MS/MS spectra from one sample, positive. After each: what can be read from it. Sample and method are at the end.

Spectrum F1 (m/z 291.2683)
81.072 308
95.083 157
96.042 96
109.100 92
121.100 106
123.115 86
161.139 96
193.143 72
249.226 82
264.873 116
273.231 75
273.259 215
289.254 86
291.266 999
No confident formula. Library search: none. Retention time: 7.7 min.

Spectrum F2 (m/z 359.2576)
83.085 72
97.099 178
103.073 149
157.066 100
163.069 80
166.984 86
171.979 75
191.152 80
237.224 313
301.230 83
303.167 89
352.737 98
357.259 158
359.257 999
Ion formula probably C21H36NaO3+. This ion alone may not settle the call. Retention time: 7.4 min.

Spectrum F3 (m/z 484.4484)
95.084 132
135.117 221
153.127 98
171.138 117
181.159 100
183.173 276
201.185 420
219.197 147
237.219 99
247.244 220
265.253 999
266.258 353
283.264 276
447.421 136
By mass alone: 135.117 C10H15+. No confident formula. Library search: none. Retention time: 9.5 min.

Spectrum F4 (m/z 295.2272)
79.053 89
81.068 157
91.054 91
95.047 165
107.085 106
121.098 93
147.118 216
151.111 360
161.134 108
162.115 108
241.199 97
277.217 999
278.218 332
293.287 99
The ion is C18H31O3+. A better scan would help confirm this. Retention time: 6.1 min.

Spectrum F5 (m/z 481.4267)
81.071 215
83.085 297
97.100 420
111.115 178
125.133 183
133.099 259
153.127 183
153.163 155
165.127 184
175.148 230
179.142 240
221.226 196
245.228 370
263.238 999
By mass alone: 83.085 C6H11+. No confident formula. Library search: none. Retention time: 9.2 min.

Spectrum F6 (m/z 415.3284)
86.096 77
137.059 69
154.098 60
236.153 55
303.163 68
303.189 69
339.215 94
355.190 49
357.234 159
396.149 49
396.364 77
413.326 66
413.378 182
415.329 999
By mass alone: 154.098 C7H12N3O+, 86.096 C5H12N+. Possible markers: 86.096 (leucine or isoleucine immonium). No confident formula. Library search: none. Retention time: 6.4 min.

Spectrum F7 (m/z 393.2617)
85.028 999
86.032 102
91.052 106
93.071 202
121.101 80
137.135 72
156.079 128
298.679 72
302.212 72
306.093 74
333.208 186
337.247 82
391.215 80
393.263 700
By mass alone: 121.101 C9H13+. No confident formula. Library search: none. Retention time: 5.4 min.

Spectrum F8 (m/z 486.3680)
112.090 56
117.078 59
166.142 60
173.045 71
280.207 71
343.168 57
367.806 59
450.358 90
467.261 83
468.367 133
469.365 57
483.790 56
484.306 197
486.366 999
No confident formula. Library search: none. Retention time: 3.7 min.

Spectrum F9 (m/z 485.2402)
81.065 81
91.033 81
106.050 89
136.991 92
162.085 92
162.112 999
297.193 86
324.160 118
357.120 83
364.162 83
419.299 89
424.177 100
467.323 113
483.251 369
By mass alone: 162.112 C7H16NO3+, 106.050 C3H8NO3+. No confident formula. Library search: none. Retention time: 4.7 min.

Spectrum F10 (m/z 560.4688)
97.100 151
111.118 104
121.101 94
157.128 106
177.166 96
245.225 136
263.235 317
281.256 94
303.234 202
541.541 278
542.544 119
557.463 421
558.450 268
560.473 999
By mass alone: 121.101 C9H13+. No confident formula. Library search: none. Retention time: 10.2 min.

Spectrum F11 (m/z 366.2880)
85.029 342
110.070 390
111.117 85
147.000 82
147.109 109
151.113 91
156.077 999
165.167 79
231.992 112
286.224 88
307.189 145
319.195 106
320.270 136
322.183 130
By mass alone: 111.117 C8H15+, 85.029 C4H5O2+. No confident formula. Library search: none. Retention time: 5.1 min.

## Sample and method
Sample origin: Homo sapiens
MS platform: impact
Sample: extract: ethanol-water (9:1); method: C18 reverse phase, ESI positive, Maxis Impact HD; material: feces; clinical group: healthy; time: day 2
Data set: Malawi Legume Study
MassIVE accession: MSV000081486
